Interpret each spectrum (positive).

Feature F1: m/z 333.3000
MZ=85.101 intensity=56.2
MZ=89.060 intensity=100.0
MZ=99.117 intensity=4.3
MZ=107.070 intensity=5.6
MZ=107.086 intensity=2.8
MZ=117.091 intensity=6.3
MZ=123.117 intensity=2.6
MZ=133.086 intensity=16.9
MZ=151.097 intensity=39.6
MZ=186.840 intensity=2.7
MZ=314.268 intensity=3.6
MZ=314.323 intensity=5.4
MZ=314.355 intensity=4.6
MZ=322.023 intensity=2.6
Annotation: Peaks explained: 151.097 C6H15O4+, 85.101 C6H13+. [M+H]+ of C19H40O4; a weak lead is 2-[2-(2-tridecoxyethoxy)ethoxy]ethanol, CCCCCCCCCCCCCOCCOCCOCCO or something close to it. Class: Organooxygen compounds. Estimated probability 0.60. RT = 11.0 min.
Structure candidates for C19H40O4 [M+H]+, most likely first: 2-[2-(2-tridecoxyethoxy)ethoxy]ethanol, CCCCCCCCCCCCCOCCOCCOCCO 0.60; 2-[2-[2-(11-methyldodecoxy)ethoxy]ethoxy]ethanol, CC(C)CCCCCCCCCCOCCOCCOCCO 0.04; none of these 0.36

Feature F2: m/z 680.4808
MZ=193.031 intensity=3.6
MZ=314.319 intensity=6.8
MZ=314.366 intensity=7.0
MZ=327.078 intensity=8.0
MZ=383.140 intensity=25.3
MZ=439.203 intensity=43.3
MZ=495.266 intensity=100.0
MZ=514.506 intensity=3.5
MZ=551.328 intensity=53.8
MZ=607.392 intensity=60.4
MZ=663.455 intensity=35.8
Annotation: Precursor loses NH3 to 663.455. Assigned ions: 663.455 C42H64O4P+, 607.392 C38H56O4P+, 551.328 C34H48O4P+, 495.266 C30H40O4P+, 439.203 C26H32O4P+, 383.140 C22H24O4P+. Likely Tris(2,4-di-tert-butylphenyl)phosphate, CC(C)(C)c1ccc(OP(=O)(Oc2ccc(C(C)(C)C)cc2C(C)(C)C)Oc2ccc(C(C)(C)C)cc2C(C)(C)C)c(C(C)(C)C)c1 (C42H63O4P, [M+NH4]+). Class: Organic phosphoric acids and derivatives. Estimated probability 0.84. RT = 12.1 min.
Structure candidates for C42H63O4P [M+NH4]+, most likely first: Tris(2,4-di-tert-butylphenyl)phosphate, CC(C)(C)c1ccc(OP(=O)(Oc2ccc(C(C)(C)C)cc2C(C)(C)C)Oc2ccc(C(C)(C)C)cc2C(C)(C)C)c(C(C)(C)C)c1 0.84; none of these 0.16

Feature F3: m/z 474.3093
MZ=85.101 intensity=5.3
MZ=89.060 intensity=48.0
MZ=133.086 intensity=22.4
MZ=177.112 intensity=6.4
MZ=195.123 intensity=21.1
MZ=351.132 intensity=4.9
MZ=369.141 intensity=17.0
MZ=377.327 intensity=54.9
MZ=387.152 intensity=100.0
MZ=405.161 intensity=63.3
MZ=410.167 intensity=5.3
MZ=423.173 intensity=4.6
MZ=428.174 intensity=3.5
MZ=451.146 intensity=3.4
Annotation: Fragments with one fitting formula: 89.060 C4H9O2+, 85.101 C6H13+. Possible markers: 89.060 (polyethylene glycol unit). RT = 13.0 min

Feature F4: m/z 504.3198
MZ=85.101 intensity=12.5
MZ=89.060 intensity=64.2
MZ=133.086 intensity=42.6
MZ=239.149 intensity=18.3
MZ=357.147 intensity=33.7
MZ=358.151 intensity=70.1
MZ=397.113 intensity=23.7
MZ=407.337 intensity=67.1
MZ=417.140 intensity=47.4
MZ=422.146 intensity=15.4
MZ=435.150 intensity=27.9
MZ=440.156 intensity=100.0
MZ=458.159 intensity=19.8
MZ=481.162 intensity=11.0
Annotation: C22H50NO9S+; most likely C22H46O9S as [M+NH4]+. No structure assigned. Some main peaks are unassigned, so the spectrum may be mixed. RT = 13.0 min

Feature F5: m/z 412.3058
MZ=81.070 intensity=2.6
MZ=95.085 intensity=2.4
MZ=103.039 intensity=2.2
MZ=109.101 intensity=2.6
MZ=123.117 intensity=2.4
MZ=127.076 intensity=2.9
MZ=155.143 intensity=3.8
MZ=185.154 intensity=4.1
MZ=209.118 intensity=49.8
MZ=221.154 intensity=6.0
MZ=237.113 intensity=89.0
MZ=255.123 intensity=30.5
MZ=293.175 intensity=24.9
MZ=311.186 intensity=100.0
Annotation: Main product ions: 311.186 C17H27O5+, 255.123 C13H19O5+, 221.154 C14H21O2+, 209.118 C12H17O3+, 185.154 C11H21O2+. C23H42NO5+; most likely C23H38O5 as [M+NH4]+. No structure assigned. Estimated probability 0.80. RT = 10.6 min

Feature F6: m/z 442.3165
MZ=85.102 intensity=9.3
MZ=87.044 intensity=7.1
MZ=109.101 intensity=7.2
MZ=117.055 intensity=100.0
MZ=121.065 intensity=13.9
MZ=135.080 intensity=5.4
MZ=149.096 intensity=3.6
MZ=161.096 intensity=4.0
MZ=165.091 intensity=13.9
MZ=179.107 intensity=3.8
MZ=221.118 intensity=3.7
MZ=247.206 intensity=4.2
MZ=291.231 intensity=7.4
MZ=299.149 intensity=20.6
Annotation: Fragments: 299.149 C15H23O6+, 165.091 C10H13O2+, 121.065 C8H9O+, 117.055 C5H9O3+. [M+NH4]+ of C24H40O6; a weak lead is CCCCCCCCCc1ccc(OCCOCCOCCOCC(=O)OC)cc1 or something close to it. Class: Phenol ethers. Estimated probability 0.52. RT = 10.8 min.
Structure candidates for C24H40O6 [M+NH4]+, most likely first: CCCCCCCCCc1ccc(OCCOCCOCCOCC(=O)OC)cc1 0.43; CCCCCCC(C)(C)c1ccc(OCCOCCOCCOCC(=O)OC)cc1 (in silico) 0.04; none of these 0.53

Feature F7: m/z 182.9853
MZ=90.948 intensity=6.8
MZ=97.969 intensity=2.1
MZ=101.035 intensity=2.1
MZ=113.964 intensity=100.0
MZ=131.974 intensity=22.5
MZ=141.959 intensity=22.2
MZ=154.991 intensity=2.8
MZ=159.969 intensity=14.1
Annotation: Likely inorganic or metal-containing ion. Estimated probability 0.80. RT = 12.1 min

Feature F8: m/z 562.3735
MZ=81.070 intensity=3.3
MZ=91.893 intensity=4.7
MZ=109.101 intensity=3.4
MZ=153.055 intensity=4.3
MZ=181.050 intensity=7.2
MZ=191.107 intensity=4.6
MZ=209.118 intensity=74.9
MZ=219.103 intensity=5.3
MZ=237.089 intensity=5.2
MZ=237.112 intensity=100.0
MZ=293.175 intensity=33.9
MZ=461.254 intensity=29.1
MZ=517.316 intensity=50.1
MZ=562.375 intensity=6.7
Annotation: Precursor loses C2H7N to 517.316. Formula candidates: C32H52NO7+ (score 0.68, explains 81%). RT = 10.9 min

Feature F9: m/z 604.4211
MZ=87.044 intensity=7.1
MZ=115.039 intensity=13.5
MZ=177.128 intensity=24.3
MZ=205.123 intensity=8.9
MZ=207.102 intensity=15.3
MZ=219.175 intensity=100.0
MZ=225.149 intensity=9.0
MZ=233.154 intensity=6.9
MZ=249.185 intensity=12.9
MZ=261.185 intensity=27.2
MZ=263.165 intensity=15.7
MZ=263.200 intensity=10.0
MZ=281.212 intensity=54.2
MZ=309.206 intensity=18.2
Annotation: Fragment formulas: 309.206 C18H29O4+, 281.212 C17H29O3+, 263.165 C16H23O3+, 261.185 C17H25O2+, 219.175 C15H23O+, 177.128 C12H17O+. C35H58NO7+; most likely C35H54O7 as [M+NH4]+. No structure assigned. Estimated probability 0.86. RT = 10.9 min

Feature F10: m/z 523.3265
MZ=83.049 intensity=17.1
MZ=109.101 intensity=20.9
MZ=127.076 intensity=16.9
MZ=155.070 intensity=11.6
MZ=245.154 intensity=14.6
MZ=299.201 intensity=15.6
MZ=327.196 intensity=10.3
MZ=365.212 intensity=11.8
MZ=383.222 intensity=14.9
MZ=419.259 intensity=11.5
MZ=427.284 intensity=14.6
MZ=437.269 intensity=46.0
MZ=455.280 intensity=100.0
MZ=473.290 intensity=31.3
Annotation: Assigned ions: 455.280 C28H39O5+, 437.269 C28H37O4+. C29H47O8+; most likely C29H46O8 as [M+H]+. No structure assigned. Estimated probability 0.88. RT = 10.9 min

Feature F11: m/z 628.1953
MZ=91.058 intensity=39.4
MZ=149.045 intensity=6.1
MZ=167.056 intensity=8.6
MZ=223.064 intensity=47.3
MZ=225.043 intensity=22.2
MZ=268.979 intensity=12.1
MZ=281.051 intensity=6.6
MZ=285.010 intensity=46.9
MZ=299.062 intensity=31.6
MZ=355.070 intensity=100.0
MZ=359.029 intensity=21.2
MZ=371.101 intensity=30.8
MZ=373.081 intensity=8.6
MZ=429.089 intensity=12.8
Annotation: Likely siloxane background ion. Estimated probability 0.95. RT = 11.3 min

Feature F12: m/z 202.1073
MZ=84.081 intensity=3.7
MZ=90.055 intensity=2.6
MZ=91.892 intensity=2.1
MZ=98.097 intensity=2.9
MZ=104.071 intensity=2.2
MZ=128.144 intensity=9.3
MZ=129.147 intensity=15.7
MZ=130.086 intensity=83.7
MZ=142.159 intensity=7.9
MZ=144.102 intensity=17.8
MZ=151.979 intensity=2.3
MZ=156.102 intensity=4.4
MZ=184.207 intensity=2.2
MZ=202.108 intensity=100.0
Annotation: Peaks explained: 144.102 C7H14NO2+, 130.086 C6H12NO2+. C9H16NO4+; most likely C9H15NO4 as [M+H]+. No structure assigned. Class: Carboxylic acids and derivatives. Estimated probability 0.78. RT = 13.0 min

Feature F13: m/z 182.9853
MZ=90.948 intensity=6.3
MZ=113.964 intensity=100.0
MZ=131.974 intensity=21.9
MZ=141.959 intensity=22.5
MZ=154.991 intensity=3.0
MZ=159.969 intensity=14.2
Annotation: Likely inorganic or metal-containing ion. Estimated probability 0.80. RT = 12.8 min

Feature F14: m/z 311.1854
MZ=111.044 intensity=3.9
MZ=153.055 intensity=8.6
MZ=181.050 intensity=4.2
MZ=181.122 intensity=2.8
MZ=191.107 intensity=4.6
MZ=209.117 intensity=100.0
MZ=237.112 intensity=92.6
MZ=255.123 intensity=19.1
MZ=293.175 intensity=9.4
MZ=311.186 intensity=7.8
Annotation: Precursor loses C4H8 to 255.123. Peaks explained: 293.175 C17H25O4+, 255.123 C13H19O5+, 237.112 C13H17O4+, 209.117 C12H17O3+. Tentative composition C17H27O5+. Estimated probability 0.83. RT = 10.6 min

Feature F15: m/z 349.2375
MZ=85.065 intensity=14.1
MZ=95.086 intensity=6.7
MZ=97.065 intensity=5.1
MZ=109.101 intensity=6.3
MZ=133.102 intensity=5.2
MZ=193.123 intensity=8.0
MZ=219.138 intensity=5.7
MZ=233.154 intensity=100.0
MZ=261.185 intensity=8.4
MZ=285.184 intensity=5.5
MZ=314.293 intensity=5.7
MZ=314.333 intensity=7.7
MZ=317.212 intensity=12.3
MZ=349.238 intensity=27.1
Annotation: Precursor loses CH4O to 317.212. Fragments: 317.212 C20H29O3+, 261.185 C17H25O2+, 233.154 C15H21O2+, 193.123 C12H17O2+, 95.086 C7H11+, 85.065 C5H9O+. C21H33O4+; most likely C21H32O4 as [M+H]+. No structure assigned. Estimated probability 0.81. RT = 10.8 min

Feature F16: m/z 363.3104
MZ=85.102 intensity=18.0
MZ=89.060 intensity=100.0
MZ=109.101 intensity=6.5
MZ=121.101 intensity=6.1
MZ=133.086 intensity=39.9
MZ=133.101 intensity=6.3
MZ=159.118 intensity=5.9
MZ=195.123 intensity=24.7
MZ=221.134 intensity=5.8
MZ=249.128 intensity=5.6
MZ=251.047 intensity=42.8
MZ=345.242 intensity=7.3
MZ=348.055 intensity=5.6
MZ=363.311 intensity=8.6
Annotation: Fragment formulas: 195.123 C8H19O5+, 85.102 C6H13+. [M+H]+ of C20H42O5; a weak lead is 3,6,9,12-Tetraoxatetracosan-1-ol, CCCCCCCCCCCCOCCOCCOCCOCCO or something close to it. Estimated probability 0.65. RT = 10.8 min.
Structure candidates for C20H42O5 [M+H]+, most likely first: 3,6,9,12-Tetraoxatetracosan-1-ol, CCCCCCCCCCCCOCCOCCOCCOCCO 0.65; 2-[2-[2-[2-(3-methylundecoxy)ethoxy]ethoxy]ethoxy]ethanol, CCCCCCCCC(C)CCOCCOCCOCCOCCO 0.04; none of these 0.31

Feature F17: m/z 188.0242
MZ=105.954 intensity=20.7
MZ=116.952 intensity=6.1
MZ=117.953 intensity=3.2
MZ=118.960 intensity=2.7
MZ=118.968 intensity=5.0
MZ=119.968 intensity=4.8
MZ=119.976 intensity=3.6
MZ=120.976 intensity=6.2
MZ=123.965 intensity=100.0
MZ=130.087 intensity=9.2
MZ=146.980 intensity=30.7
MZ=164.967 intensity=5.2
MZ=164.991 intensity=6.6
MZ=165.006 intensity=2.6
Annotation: Probably not a sample metabolite as such: iron adduct ion, FeC5H12N2O2+. A better scan would help confirm this. Estimated probability 0.79. RT = 13.0 min

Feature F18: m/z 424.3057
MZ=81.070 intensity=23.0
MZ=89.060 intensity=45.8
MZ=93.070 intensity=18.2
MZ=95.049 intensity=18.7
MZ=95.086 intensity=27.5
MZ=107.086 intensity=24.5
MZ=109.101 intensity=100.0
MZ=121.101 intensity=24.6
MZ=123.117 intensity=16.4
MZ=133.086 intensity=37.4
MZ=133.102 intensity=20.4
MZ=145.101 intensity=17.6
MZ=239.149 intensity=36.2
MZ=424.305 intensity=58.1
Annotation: Fragment formulas: 109.101 C8H13+, 95.086 C7H11+. C24H42NO5+; most likely C24H38O5 as [M+NH4]+. No structure assigned. Estimated probability 0.84. RT = 10.6 min

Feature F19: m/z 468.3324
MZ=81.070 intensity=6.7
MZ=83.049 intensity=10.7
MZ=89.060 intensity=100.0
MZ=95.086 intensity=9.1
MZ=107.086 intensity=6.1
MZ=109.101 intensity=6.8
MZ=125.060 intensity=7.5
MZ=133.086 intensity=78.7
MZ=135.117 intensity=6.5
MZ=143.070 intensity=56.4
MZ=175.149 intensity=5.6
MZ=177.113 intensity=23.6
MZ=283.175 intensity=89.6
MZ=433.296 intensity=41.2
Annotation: Precursor loses H2O + NH3 to 433.296. Assigned ions: 433.296 C26H41O5+, 143.070 C7H11O3+. C26H46NO6+; most likely C26H42O6 as [M+NH4]+. No structure assigned. Estimated probability 0.88. RT = 10.7 min

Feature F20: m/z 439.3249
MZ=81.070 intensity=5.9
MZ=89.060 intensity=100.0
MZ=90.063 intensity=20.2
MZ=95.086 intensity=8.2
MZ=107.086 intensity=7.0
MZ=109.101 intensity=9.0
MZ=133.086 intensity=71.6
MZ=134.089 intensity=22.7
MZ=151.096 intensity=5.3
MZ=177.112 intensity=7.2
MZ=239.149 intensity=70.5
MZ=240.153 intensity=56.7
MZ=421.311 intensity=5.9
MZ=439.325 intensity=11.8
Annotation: Fragments with one fitting formula: 109.101 C8H13+, 107.086 C8H11+, 95.086 C7H11+, 89.060 C4H9O2+, 81.070 C6H9+. Possible markers: 89.060 (polyethylene glycol unit). RT = 10.9 min

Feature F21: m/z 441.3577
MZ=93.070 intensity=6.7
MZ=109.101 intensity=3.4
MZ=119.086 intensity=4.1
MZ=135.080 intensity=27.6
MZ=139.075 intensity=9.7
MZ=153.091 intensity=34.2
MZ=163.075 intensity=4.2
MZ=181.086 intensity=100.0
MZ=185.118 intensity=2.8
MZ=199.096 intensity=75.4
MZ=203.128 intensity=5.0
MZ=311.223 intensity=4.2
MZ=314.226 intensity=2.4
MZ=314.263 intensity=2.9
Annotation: Fragments: 199.096 C10H15O4+, 181.086 C10H13O3+, 153.091 C9H13O2+, 139.075 C8H11O2+, 135.080 C9H11O+, 93.070 C7H9+. C26H49O5+; most likely C26H48O5 as [M+H]+. No structure assigned. Estimated probability 0.88. RT = 11.4 min

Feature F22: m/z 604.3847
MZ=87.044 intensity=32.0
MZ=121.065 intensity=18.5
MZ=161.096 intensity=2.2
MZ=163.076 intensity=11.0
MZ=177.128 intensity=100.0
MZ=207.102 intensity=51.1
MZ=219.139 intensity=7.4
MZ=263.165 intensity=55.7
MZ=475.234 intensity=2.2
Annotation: Assigned ions: 263.165 C16H23O3+, 207.102 C12H15O3+, 177.128 C12H17O+, 163.076 C10H11O2+, 121.065 C8H9O+, 87.044 C4H7O2+. Likely Cc1cc(CCC(=O)OCCOCCOCCOC(=O)CCc2cc(C)c(O)c(C(C)(C)C)c2)cc(C(C)(C)C)c1O (C34H50O8, [M+NH4]+). Class: Benzene and substituted derivatives. Estimated probability 0.85. RT = 12.8 min.
Structure candidates for C34H50O8 [M+NH4]+, most likely first: Cc1cc(CCC(=O)OCCOCCOCCOC(=O)CCc2cc(C)c(O)c(C(C)(C)C)c2)cc(C(C)(C)C)c1O 0.85; none of these 0.15

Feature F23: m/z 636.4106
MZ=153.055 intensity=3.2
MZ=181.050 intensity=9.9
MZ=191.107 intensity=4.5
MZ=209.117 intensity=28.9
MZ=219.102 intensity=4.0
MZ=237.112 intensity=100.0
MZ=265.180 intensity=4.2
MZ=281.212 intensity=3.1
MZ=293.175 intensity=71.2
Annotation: Assigned ions: 293.175 C17H25O4+, 237.112 C13H17O4+, 209.117 C12H17O3+, 181.050 C9H9O4+. Tentative composition C35H58NO9+. Estimated probability 0.62. RT = 10.8 min

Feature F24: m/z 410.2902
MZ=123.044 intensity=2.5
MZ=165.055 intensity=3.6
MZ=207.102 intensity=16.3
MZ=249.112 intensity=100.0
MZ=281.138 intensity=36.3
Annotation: Tentative composition C23H40NO5+. A better scan would help confirm this. Some main peaks are unassigned, so the spectrum may be mixed. RT = 10.9 min

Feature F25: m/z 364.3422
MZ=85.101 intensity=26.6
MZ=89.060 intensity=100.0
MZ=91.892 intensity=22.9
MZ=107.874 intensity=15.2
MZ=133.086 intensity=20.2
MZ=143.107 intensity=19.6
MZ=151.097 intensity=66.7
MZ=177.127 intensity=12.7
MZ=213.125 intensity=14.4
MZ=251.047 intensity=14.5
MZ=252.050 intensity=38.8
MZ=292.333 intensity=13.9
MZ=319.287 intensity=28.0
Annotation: Fragments: 151.097 C6H15O4+, 143.107 C8H15O2+, 85.101 C6H13+. C20H46NO4+; most likely C20H42O4 as [M+NH4]+. No structure assigned. Class: Organooxygen compounds. Estimated probability 0.85. RT = 10.8 min.
Structure candidates for C20H42O4 [M+NH4]+, most likely first: 2-[2-(2-tetradecoxyethoxy)ethoxy]ethanol, CCCCCCCCCCCCCCOCCOCCOCCO 0.52; none of these 0.48

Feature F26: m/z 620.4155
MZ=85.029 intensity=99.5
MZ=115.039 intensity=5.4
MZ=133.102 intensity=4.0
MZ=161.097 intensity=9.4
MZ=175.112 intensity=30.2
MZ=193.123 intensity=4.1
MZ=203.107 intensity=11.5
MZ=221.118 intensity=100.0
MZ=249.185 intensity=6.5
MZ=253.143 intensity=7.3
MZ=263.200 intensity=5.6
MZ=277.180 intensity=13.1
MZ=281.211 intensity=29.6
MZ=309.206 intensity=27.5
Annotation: Fragment formulas: 221.118 C13H17O3+, 175.112 C12H15O+, 85.029 C4H5O2+. C35H58NO8+; most likely C35H54O8 as [M+NH4]+. No structure assigned. Estimated probability 0.71. RT = 10.8 min

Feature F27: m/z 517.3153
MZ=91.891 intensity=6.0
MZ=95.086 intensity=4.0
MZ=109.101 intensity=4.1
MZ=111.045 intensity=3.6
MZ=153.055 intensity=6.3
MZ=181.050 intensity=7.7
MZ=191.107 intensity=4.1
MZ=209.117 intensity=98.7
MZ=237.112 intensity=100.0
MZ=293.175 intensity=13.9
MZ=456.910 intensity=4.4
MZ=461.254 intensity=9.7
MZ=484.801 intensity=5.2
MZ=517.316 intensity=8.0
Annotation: Fragments: 461.254 C26H37O7+, 293.175 C17H25O4+, 237.112 C13H17O4+, 209.117 C12H17O3+. C30H45O7+; most likely C30H44O7 as [M+H]+. No structure assigned. Estimated probability 0.75. RT = 10.9 min

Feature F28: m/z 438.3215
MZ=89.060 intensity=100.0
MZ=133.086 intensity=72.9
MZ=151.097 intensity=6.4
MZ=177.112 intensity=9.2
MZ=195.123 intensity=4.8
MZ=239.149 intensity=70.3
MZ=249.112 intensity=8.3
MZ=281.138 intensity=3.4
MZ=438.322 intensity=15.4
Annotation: Tentative composition C25H44NO5+. A better scan would help confirm this. Estimated probability 0.89. RT = 10.9 min

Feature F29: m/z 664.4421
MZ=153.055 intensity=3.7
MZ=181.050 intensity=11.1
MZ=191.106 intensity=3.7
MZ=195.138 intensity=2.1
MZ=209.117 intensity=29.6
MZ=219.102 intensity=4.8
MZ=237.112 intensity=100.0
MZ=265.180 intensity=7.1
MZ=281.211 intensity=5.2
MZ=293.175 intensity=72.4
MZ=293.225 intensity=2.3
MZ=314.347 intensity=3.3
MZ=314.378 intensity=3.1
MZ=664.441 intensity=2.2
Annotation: Formula candidates: C37H62NO9+ (score 0.78, explains 77%). RT = 10.8 min

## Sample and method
Source given for the study: Ocean Environmental Samples
Acquired on: Q Exactive
Study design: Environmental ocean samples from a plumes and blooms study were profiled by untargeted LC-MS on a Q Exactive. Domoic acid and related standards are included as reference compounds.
Sample metadata: method: Q Exactive LC-MS
Data set: 220420 PlumesBlooms EnvMetabOrbi
Keywords: Ocean
Accession: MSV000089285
